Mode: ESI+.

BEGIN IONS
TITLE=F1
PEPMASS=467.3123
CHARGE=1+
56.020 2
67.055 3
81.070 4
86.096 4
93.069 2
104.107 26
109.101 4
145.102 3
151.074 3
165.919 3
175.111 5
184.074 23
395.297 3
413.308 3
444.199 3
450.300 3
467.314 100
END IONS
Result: By mass alone: 104.107 C5H14NO+, 86.096 C5H12N+, 81.070 C6H9+. Commonly read as 104.107 (choline), though other structures fit. Elutes at 5.6 min.

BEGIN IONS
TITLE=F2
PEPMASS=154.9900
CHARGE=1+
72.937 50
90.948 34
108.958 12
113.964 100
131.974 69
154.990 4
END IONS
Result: Reads as inorganic or metal-containing ion. Confidence 0.80. Elutes at 5.7 min.

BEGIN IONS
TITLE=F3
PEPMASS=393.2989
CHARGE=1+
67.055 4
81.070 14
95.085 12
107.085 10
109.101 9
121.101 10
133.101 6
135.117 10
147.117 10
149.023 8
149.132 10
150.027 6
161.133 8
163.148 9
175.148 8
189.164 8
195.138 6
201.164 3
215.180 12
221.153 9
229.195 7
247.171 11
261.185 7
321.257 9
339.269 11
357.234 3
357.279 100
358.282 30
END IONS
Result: Mass differences fit 2 H2O to 357.279, 3 H2O to 339.269. C24H41O4+; most likely C24H40O4 as [M+H]+. No structure assigned. Confidence 0.92. Elutes at 5.7 min.
Candidates, with the chance of each: 0.07 Hyodeoxycholic acid, CC(CCC(=O)O)C1CCC2C3CC(O)C4CC(O)CCC4(C)C3CCC12C as [M+H]+; 0.06 1beta,3alpha-Dihydroxy-5beta-cholan-24-oic Acid, CC(CCC(=O)O)C1CCC2C3CCC4CC(O)CC(O)C4(C)C3CCC12C as [M+H]+; 0.06 Deoxycholic acid, CC(CCC(=O)O)C1CCC2C3CCC4CC(O)CCC4(C)C3CC(O)C12C as [M+H]+; 0.06 CC(CCC(=O)O)C1CCC(C)C2C(O)CC3CC(O)CCC3(C)C2CC(O)C1 as [M+H-H2O]+; 0.05 CC(CCC(=O)O)C1CCC2C3CCC4CC(O)CCC4(C)C3C(O)CC12C as [M+H]+; 0.70 something else

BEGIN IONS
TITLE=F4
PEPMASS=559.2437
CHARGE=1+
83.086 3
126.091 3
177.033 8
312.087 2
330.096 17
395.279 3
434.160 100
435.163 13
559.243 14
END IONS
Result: Ranked ion formulas (unconfirmed): C27H40N2NaO7S+ 0.27. Elutes at 5.6 min.

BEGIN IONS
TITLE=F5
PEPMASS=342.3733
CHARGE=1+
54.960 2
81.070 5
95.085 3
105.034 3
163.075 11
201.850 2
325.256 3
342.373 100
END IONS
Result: Ion formula probably C22H48NO+. A better scan would help confirm this. Elutes at 5.6 min.

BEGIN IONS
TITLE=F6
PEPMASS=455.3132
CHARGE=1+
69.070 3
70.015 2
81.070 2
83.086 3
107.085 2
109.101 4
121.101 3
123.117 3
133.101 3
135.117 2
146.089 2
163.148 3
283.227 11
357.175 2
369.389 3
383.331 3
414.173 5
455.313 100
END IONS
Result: Ion formula probably C27H44NaO4+. A better scan would help confirm this. Confidence 0.82. Elutes at 5.6 min.

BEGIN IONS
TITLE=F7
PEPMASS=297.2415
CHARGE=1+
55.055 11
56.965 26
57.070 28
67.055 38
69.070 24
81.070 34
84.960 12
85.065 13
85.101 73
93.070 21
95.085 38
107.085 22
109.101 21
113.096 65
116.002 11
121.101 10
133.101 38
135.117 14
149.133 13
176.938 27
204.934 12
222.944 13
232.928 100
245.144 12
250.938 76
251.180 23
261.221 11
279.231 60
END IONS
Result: Mass differences fit H2O to 279.231, 2 H2O to 261.221. The ion is C18H33O3+. Confidence 0.97. Elutes at 5.6 min.

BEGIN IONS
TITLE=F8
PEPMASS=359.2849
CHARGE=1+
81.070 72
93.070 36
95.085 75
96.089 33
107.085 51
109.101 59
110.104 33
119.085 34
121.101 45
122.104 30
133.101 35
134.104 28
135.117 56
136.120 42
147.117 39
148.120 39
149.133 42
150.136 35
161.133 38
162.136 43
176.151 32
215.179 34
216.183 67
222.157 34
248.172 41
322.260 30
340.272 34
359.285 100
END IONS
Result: By mass alone: 109.101 C8H13+, 95.085 C7H11+, 81.070 C6H9+. Elutes at 5.7 min.

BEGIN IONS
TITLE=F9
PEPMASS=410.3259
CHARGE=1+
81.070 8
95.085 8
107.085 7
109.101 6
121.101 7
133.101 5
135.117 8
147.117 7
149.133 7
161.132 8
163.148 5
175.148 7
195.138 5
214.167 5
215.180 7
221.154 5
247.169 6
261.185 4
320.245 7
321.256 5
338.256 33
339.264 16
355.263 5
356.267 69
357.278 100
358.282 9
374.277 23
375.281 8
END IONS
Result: Likely Deoxycholic acid, CC(CCC(=O)O)C1CCC2C3CCC4CC(O)CCC4(C)C3CC(O)C12C or a close isomer (C24H40O4, [M+NH4]+). Some main peaks are unassigned, so the spectrum may be mixed. Elutes at 5.7 min.

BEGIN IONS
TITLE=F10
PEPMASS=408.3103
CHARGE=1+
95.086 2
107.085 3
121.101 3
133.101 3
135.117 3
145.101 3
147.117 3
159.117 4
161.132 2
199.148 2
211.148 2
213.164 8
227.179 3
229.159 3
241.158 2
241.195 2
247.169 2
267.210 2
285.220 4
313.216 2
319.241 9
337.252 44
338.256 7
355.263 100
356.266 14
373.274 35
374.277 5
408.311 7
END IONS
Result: Mass differences fit H2O + NH3 to 373.274. [M+NH4]+ of C24H38O4; a weak lead is 7alpha-hydroxy-3-oxo-5beta-cholan-24-oate, CC(CCC(=O)O)C1CCC2C3C(O)CC4CC(=O)CCC4(C)C3CCC12C or something close to it. Class: Steroids and steroid derivatives. Confidence 0.68. Elutes at 5.7 min.
Candidates for C24H38O4 [M+NH4]+, with the chance of each: 0.30 Apocholic acid, CC(CCC(=O)O)C1CCC2=C3CCC4CC(O)CCC4(C)C3CC(O)C21C; 0.12 7alpha-hydroxy-3-oxo-5beta-cholan-24-oate, CC(CCC(=O)O)C1CCC2C3C(O)CC4CC(=O)CCC4(C)C3CCC12C; 0.58 something else

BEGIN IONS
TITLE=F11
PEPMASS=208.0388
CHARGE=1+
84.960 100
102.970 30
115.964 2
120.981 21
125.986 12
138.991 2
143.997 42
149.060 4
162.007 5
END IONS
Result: Reads as calcium adduct ion (CaC7H10N3O2+). Confidence 0.80. Elutes at 5.7 min.

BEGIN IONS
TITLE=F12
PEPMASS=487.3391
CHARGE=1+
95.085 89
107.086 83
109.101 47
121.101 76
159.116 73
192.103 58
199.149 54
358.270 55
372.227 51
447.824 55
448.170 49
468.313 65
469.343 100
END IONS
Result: Ion formula probably C28H48NaO5+. This ion alone may not settle the call. Confidence 0.53. Elutes at 5.6 min.

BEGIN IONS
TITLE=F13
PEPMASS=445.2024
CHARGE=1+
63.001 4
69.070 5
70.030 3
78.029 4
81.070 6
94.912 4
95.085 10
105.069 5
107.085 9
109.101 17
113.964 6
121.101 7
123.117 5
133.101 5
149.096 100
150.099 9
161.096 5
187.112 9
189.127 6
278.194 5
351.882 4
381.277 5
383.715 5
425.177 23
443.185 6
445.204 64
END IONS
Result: By mass alone: 149.096 C10H13O+, 109.101 C8H13+, 95.085 C7H11+. Ranked ion formulas (unconfirmed): C16H33N2O12+ 0.25. Elutes at 5.8 min.

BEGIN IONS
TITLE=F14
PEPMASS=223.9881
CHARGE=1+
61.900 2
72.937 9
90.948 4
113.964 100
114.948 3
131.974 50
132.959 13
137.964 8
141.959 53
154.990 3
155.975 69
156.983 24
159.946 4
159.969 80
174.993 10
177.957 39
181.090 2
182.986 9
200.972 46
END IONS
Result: Reads as inorganic or metal-containing ion. Confidence 0.80. Elutes at 5.5 min.

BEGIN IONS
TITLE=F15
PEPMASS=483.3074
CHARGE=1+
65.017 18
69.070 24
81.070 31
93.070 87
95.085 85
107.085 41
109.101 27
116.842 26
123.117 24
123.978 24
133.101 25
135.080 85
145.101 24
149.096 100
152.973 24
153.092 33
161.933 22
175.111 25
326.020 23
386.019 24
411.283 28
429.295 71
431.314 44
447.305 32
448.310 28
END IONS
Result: By mass alone: 135.080 C9H11O+, 95.085 C7H11+, 93.070 C7H9+. Elutes at 5.6 min.

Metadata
Organism or sample type: Rattus norvegicus
Acquired on: maXis
This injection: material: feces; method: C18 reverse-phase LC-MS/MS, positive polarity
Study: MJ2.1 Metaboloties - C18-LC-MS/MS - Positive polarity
